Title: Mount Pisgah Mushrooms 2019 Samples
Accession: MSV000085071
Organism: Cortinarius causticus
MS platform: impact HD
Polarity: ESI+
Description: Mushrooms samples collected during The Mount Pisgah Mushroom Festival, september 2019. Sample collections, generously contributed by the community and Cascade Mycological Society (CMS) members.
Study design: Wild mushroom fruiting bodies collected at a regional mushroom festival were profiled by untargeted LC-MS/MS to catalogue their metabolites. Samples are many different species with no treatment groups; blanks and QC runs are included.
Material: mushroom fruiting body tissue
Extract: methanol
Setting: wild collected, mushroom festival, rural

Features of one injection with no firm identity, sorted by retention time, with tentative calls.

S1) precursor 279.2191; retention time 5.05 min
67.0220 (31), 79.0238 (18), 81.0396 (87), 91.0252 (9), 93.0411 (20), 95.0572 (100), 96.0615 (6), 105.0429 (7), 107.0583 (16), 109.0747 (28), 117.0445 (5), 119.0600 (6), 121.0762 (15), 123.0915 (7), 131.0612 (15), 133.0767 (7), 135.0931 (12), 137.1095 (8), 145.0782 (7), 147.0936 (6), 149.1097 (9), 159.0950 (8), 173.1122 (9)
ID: Fragments with one fitting formula: 123.0915 C7H11N2+, 121.0762 C7H9N2+, 119.0600 C7H7N2+.

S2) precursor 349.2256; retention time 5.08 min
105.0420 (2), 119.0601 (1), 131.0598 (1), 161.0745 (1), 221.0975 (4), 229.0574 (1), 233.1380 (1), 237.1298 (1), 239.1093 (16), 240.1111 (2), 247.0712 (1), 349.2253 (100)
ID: Fragments with one fitting formula: 131.0598 C8H7N2+, 119.0601 C7H7N2+.

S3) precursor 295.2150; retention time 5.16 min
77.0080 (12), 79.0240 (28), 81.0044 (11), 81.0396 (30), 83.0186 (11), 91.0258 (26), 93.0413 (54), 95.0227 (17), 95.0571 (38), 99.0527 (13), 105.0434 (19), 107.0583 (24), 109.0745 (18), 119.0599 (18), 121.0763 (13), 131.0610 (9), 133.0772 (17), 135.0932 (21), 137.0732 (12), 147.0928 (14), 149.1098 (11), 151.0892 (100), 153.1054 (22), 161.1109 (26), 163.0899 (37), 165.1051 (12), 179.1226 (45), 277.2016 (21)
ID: Fragments with one fitting formula: 121.0763 C7H9N2+, 119.0599 C7H7N2+.

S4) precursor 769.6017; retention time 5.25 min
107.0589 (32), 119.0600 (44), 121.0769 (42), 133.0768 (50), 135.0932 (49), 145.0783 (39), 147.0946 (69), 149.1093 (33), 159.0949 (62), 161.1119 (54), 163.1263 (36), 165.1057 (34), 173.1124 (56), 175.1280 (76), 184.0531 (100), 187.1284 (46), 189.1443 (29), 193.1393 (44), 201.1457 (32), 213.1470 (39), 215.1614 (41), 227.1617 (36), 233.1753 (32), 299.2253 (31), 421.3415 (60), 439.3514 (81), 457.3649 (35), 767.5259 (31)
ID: Fragments with one fitting formula: 119.0600 C7H7N2+.

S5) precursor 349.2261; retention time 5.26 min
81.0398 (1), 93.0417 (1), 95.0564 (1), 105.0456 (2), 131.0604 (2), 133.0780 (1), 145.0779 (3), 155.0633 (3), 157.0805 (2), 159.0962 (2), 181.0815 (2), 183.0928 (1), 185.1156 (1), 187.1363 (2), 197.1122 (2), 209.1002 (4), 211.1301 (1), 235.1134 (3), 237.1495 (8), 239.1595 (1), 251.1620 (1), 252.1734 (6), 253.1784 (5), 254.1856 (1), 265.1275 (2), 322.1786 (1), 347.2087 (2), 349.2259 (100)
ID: Fragments with one fitting formula: 131.0604 C8H7N2+.

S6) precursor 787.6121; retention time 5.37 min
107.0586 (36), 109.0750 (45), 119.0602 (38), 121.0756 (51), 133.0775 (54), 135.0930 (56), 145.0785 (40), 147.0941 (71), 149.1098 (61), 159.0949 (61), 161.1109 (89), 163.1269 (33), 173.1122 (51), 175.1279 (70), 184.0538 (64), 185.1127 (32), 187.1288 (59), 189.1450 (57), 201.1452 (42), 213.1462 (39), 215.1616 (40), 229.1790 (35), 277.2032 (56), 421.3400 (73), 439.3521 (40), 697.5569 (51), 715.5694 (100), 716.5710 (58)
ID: Fragments with one fitting formula: 121.0756 C7H9N2+, 119.0602 C7H7N2+.

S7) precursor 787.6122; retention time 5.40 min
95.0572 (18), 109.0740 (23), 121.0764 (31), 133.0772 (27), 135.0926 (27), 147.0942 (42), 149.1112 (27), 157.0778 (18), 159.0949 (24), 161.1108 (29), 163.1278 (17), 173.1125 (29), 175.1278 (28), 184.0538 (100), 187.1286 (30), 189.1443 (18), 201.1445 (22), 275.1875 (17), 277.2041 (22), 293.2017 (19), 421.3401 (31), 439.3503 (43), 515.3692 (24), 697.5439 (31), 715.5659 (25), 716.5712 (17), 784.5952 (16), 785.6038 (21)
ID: Fragments with one fitting formula: 121.0764 C7H9N2+.

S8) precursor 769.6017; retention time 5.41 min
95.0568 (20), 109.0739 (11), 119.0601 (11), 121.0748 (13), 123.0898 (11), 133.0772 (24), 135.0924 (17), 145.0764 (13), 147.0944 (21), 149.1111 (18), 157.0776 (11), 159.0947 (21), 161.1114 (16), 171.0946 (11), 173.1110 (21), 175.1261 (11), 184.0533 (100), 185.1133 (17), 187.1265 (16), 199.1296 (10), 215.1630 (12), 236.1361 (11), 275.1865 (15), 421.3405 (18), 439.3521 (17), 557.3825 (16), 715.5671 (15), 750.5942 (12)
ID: Losses from the precursor: 3 H2O to 715.5671. Fragments with one fitting formula: 145.0764 C9H9N2+, 119.0601 C7H7N2+.

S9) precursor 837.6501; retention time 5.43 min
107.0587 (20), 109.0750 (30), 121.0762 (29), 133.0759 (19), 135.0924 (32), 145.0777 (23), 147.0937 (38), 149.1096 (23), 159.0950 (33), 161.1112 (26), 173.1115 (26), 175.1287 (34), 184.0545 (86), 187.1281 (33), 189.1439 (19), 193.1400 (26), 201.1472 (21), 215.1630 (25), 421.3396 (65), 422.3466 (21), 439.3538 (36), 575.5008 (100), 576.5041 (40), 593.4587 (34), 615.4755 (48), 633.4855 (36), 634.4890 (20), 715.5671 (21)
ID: Fragments with one fitting formula: 133.0759 C8H9N2+, 121.0762 C7H9N2+.

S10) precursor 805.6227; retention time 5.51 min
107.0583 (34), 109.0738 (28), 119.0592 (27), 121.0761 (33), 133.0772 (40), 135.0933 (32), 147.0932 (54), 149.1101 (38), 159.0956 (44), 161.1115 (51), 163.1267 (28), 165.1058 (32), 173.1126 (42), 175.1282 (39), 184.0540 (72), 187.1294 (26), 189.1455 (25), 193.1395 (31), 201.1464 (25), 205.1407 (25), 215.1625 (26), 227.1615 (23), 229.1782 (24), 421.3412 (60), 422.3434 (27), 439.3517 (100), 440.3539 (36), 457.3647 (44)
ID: Fragments with one fitting formula: 121.0761 C7H9N2+.

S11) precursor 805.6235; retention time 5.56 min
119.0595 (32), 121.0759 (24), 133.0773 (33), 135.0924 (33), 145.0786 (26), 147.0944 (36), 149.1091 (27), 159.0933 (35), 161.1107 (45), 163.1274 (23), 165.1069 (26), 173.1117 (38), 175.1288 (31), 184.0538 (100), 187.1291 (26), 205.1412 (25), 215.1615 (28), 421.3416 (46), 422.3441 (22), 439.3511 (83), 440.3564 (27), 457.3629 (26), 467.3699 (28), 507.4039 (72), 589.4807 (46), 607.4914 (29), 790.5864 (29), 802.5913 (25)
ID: Fragments with one fitting formula: 121.0759 C7H9N2+, 119.0595 C7H7N2+.

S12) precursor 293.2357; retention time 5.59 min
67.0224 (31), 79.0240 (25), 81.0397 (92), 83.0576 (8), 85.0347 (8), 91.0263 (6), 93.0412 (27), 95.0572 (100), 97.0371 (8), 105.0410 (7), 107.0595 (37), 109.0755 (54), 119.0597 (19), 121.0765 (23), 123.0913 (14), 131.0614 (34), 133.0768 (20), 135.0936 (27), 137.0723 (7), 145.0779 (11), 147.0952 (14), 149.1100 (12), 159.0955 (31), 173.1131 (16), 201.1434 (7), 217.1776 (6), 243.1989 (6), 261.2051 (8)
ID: Unassigned.

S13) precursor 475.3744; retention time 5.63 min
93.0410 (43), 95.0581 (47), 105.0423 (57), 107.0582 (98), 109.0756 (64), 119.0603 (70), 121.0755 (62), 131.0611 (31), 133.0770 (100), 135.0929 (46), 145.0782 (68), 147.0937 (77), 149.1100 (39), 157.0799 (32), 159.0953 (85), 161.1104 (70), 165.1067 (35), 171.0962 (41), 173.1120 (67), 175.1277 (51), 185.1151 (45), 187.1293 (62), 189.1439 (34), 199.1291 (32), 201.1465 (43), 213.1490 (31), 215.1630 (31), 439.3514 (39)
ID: Losses from the precursor: 2 H2O to 439.3514. Fragments with one fitting formula: 121.0755 C7H9N2+, 119.0603 C7H7N2+, 109.0756 C6H9N2+.

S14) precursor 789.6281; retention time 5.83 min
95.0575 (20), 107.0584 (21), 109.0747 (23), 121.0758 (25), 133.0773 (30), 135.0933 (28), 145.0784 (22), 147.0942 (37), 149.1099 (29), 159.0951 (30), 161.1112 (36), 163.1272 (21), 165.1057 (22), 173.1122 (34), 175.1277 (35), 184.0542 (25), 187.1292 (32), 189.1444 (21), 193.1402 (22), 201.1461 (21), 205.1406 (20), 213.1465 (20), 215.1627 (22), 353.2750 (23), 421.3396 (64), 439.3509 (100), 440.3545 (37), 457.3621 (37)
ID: Fragments with one fitting formula: 121.0758 C7H9N2+.

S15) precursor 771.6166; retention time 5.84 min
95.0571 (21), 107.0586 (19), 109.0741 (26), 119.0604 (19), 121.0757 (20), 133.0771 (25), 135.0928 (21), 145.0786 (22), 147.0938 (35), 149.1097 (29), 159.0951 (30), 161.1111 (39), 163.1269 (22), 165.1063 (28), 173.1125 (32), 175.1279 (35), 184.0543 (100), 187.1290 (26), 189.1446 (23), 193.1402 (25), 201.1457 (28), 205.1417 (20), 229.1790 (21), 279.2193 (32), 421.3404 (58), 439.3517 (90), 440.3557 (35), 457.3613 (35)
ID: Fragments with one fitting formula: 121.0757 C7H9N2+, 119.0604 C7H7N2+.

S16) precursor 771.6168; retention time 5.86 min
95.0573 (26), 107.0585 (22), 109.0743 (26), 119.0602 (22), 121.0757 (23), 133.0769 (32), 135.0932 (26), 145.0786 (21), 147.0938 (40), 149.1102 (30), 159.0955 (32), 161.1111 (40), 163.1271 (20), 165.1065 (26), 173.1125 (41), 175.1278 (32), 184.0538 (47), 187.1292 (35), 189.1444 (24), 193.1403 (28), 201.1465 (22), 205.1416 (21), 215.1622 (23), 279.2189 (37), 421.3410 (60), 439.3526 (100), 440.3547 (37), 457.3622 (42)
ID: Fragments with one fitting formula: 121.0757 C7H9N2+, 119.0602 C7H7N2+.

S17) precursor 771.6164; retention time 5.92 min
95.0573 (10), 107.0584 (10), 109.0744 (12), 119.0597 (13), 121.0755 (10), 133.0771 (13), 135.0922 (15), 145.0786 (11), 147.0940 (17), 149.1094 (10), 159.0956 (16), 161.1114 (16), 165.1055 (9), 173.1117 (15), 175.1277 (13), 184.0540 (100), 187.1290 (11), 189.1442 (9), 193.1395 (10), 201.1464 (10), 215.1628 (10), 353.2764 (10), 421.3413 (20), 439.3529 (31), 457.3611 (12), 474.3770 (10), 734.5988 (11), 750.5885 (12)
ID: Fragments with one fitting formula: 121.0755 C7H9N2+, 119.0597 C7H7N2+.

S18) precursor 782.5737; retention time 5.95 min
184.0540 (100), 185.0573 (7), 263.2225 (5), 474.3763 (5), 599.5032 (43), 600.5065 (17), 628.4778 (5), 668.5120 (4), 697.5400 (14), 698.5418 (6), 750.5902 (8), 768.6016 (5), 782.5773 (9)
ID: Tentative composition C44H81NO8P+. This ion alone may not settle the call.

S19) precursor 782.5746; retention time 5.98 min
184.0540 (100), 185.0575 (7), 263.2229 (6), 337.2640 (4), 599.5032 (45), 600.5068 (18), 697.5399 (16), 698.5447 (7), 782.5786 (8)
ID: Tentative composition C44H81NO8P+. This ion alone may not settle the call.
